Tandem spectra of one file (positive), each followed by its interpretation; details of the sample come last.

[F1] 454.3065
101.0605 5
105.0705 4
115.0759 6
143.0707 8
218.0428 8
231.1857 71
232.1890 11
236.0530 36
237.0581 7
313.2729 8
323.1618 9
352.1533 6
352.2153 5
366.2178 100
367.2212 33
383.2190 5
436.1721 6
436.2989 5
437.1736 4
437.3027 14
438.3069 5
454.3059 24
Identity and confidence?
By mass alone: 115.0759 C6H11O2+. tR 8.4 min.

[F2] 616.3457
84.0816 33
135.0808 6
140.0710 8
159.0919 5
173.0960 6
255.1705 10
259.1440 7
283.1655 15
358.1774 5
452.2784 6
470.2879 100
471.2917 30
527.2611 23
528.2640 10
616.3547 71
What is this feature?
By mass alone: 140.0710 C7H10NO2+, 135.0808 C9H11O+, 84.0816 C5H10N+. tR 8.5 min.

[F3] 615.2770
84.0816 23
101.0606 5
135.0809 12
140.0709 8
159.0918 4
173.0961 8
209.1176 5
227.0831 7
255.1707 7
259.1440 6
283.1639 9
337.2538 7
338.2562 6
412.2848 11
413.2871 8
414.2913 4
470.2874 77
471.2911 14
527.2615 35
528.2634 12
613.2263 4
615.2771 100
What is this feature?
By mass alone: 159.0918 C10H11N2+, 140.0709 C7H10NO2+, 135.0809 C9H11O+, 101.0606 C5H9O2+, 84.0816 C5H10N+. tR 8.5 min.

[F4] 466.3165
73.0658 15 C4H9O+
76.0404 24 C2H6NO2+
101.0606 13 C5H9O2+
115.0759 23 C6H11O2+
121.0323 18
121.0654 18 C8H9O+
135.0808 13 C9H11O+
143.0707 33
158.0813 18 C7H12NO3+
173.0959 14 C12H13O+
175.1250 11
209.1179 20 C12H17O3+
209.1338 21 C16H17+
213.1643 16 C16H21+
227.1436 19 C16H19O+
227.1787 11
319.2423 46 C24H31+ loss of C2H13NO6
320.2451 11
337.2530 87 C24H33O+ loss of C2H11NO5
338.2556 21
412.2846 100 C26H38NO3+ loss of 3 H2O
413.2878 29
Annotation?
Best ion formula, uncertain: C26H44NO6+. Another ion of the same compound would help confirm this. tR 8.5 min.

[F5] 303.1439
59.0503 13 C3H7O+
67.0552 11 C5H7+
69.0709 15 C5H9+
73.0658 22 C4H9O+
83.0501 11 C5H7O+
87.0449 17 C4H7O2+
87.0813 78 C5H11O+
97.1019 13 C7H13+
101.0605 26 C5H9O2+
105.0706 25 C8H9+ loss of C6H14O7
111.0446 72 C6H7O2+ loss of C8H16O5
115.0758 33 C6H11O2+ loss of C8H12O5
125.0967 11 C8H13O+ loss of C6H10O6
127.0756 7 C7H11O2+ loss of C7H12O5
129.0551 100 C6H9O3+ loss of C8H14O4
143.0706 29
143.1072 10 C8H15O2+ loss of C6H8O5
157.0862 16 C8H13O3+ loss of C6H10O4
171.0654 89 C8H11O4+ loss of C6H12O3
172.0684 9
175.0966 8 C8H15O4+ loss of C6H8O3
261.1234 7
What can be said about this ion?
Best ion formula, uncertain: C14H23O7+. Another ion of the same compound would help confirm this. tR 8.5 min.

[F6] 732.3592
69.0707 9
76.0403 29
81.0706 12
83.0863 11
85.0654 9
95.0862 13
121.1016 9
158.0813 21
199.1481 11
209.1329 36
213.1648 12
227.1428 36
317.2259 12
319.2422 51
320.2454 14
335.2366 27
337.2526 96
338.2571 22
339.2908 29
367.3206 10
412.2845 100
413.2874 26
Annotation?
By mass alone: 121.1016 C9H13+, 95.0862 C7H11+, 85.0654 C5H9O+, 83.0863 C6H11+, 81.0706 C6H9+, 76.0403 C2H6NO2+, 69.0707 C5H9+. tR 8.5 min.

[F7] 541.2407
101.0606 5 C5H9O2+
113.0603 4 C6H9O2+
115.0760 6 C6H11O2+
135.0805 8 C9H11O+
143.0709 6
173.0965 9 C12H13O+
209.1179 4 C12H17O3+
216.0278 5
218.0423 6 C8H10O7+•
227.0842 7
236.0529 41
322.0547 5
338.2574 5
355.2630 16
356.2662 7
381.0966 6 C19H18NaO7+ loss of C9H20O2
436.1758 6 C22H28O9+•
439.2949 11
453.2249 49 C25H34NaO6+ loss of C3H4O3
454.1724 8
454.2393 12
541.2418 100 precursor
Identity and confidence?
Best ion formula, uncertain: C28H38NaO9+. tR 8.5 min.

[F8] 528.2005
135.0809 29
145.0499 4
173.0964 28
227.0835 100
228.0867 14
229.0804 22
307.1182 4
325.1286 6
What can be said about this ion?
Tentative formulas, best first: C23H34N3O9S+ (100% of fragment height). By mass alone: 135.0809 C9H11O+. tR 8.5 min.

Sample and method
Species: Fusarium fujikuroi
Mass spectrometer: Q Exactive
Run details: treatment: conditioned medium of R. solanacearum GMI1000 (ralsolamycin producer); material: culture extract; medium: high-nitrogen ICI medium (60 mM NH4NO3)
Dataset: Fusarium
Tags: Co-Culture 10% ICI 100% ICI
